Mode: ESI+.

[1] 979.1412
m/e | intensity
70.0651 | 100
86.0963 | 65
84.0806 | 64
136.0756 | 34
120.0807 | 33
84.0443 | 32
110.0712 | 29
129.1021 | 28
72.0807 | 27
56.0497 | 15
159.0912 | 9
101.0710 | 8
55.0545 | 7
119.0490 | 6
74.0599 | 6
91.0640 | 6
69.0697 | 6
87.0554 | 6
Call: Low-mass fragments fit 159.0912 C10H11N2+, 110.0712 C5H8N3+, 101.0710 C4H9N2O+, 87.0554 C3H7N2O+, 86.0963 C5H12N+, 84.0806 C5H10N+, 84.0443 C4H6NO+, 74.0599 C3H8NO+, 72.0807 C4H10N+, 70.0651 C4H8N+, 69.0697 C5H9+, 56.0497 C3H6N+, 55.0545 C4H7+. RT 5.4 min.

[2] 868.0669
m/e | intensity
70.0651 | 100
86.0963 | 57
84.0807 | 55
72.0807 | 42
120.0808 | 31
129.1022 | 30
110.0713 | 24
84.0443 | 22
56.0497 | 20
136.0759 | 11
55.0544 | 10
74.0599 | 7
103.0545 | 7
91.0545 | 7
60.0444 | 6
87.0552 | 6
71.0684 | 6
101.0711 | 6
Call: Low-mass fragments fit 110.0713 C5H8N3+, 103.0545 C8H7+, 101.0711 C4H9N2O+, 91.0545 C7H7+, 87.0552 C3H7N2O+, 86.0963 C5H12N+, 84.0807 C5H10N+, 84.0443 C4H6NO+, 74.0599 C3H8NO+, 72.0807 C4H10N+, 70.0651 C4H8N+, 60.0444 C2H6NO+, 56.0497 C3H6N+, 55.0544 C4H7+. RT 5.4 min.

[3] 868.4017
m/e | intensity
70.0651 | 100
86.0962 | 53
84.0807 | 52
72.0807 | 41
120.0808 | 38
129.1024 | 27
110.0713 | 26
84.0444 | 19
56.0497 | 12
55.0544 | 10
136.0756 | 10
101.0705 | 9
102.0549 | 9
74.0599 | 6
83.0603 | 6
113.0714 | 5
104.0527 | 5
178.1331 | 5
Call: Low-mass fragments fit 113.0714 C5H9N2O+, 110.0713 C5H8N3+, 102.0549 C4H8NO2+, 101.0705 C4H9N2O+, 86.0962 C5H12N+, 84.0807 C5H10N+, 84.0444 C4H6NO+, 83.0603 C4H7N2+, 74.0599 C3H8NO+, 72.0807 C4H10N+, 70.0651 C4H8N+, 56.0497 C3H6N+, 55.0544 C4H7+. RT 5.4 min.

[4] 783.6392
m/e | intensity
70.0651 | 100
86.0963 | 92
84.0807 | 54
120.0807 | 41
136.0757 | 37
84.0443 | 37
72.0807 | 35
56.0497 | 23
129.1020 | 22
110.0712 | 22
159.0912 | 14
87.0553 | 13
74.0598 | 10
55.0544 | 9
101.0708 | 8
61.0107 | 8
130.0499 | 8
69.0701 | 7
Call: Low-mass fragments fit 159.0912 C10H11N2+, 130.0499 C5H8NO3+, 110.0712 C5H8N3+, 101.0708 C4H9N2O+, 87.0553 C3H7N2O+, 86.0963 C5H12N+, 84.0807 C5H10N+, 84.0443 C4H6NO+, 74.0598 C3H8NO+, 72.0807 C4H10N+, 70.0651 C4H8N+, 69.0701 C5H9+, 56.0497 C3H6N+, 55.0544 C4H7+. RT 5.4 min.

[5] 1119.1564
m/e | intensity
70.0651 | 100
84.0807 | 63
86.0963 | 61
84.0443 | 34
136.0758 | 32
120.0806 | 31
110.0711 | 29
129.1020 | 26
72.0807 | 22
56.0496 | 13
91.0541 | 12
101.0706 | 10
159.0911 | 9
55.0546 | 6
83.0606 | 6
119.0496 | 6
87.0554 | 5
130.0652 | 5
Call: Low-mass fragments fit 159.0911 C10H11N2+, 130.0652 C9H8N+, 110.0711 C5H8N3+, 101.0706 C4H9N2O+, 91.0541 C7H7+, 87.0554 C3H7N2O+, 86.0963 C5H12N+, 84.0807 C5H10N+, 84.0443 C4H6NO+, 83.0606 C4H7N2+, 72.0807 C4H10N+, 70.0651 C4H8N+, 56.0496 C3H6N+, 55.0546 C4H7+. RT 5.4 min.

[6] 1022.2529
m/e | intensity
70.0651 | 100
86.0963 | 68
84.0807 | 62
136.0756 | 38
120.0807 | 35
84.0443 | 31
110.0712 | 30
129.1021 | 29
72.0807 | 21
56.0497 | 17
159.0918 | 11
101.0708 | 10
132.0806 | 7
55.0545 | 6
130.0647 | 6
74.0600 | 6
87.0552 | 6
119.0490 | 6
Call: Low-mass fragments fit 159.0918 C10H11N2+, 132.0806 C9H10N+, 130.0647 C9H8N+, 110.0712 C5H8N3+, 101.0708 C4H9N2O+, 87.0552 C3H7N2O+, 86.0963 C5H12N+, 84.0807 C5H10N+, 84.0443 C4H6NO+, 74.0600 C3H8NO+, 72.0807 C4H10N+, 70.0651 C4H8N+, 56.0497 C3H6N+, 55.0545 C4H7+. RT 5.4 min.

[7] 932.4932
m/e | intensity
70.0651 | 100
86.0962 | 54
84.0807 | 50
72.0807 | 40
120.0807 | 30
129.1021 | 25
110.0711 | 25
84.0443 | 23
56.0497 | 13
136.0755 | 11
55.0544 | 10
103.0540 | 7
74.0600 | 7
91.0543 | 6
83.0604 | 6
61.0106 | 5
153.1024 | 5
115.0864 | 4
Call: Low-mass fragments fit 110.0711 C5H8N3+, 103.0540 C8H7+, 91.0543 C7H7+, 86.0962 C5H12N+, 84.0807 C5H10N+, 84.0443 C4H6NO+, 83.0604 C4H7N2+, 74.0600 C3H8NO+, 72.0807 C4H10N+, 70.0651 C4H8N+, 56.0497 C3H6N+, 55.0544 C4H7+. RT 5.4 min.

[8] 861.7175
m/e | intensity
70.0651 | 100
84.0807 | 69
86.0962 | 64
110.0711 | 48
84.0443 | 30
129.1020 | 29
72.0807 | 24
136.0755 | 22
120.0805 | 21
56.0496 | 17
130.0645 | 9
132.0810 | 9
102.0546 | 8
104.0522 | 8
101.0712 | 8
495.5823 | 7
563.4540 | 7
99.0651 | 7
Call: Low-mass fragments fit 132.0810 C9H10N+, 130.0645 C9H8N+, 110.0711 C5H8N3+, 102.0546 C4H8NO2+, 101.0712 C4H9N2O+, 86.0962 C5H12N+, 84.0807 C5H10N+, 84.0443 C4H6NO+, 72.0807 C4H10N+, 70.0651 C4H8N+, 56.0496 C3H6N+. RT 5.4 min.

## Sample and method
Sample origin: Mus musculus
MS platform: Q Exactive
Sample metadata: genotype: wild type; extract: 70% methanol; material: liver
Dataset: BAAT knockout mouse metabolome
Keywords: Mouse, bile acid, BAAT
